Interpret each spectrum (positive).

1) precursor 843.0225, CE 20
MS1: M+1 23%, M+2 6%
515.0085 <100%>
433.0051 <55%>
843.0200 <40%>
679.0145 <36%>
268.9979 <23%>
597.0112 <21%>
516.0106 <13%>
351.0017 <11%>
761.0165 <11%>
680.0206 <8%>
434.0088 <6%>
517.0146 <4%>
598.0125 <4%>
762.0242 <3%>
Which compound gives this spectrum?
Likely salt cluster ion: C20H30O20Na11+. It comes off at 1037 s.

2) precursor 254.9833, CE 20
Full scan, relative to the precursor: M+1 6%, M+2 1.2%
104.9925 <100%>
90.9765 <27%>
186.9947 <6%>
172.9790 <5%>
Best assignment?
Likely salt cluster ion: C5H7O6Na4+. It comes off at 1038 s.

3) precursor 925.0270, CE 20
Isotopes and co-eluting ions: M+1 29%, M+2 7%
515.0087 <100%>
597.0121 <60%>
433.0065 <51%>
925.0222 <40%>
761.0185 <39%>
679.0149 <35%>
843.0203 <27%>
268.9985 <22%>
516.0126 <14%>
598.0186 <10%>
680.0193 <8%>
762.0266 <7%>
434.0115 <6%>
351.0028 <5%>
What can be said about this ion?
Likely salt cluster ion: C22H33O22Na12+. A better scan would help confirm this. It comes off at 1038 s.

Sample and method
Species: Homo sapiens
Acquired on: Bruker Impact II QqTOF
Study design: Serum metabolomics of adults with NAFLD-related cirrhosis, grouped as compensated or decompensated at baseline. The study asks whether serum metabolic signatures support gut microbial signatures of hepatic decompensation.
Clinical group: compensated NAFLD-related cirrhosis
Material: serum
Method: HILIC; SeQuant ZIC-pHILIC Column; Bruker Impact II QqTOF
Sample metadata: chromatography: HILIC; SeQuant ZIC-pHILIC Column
Data set: Cirrhosis-related metabolomics study
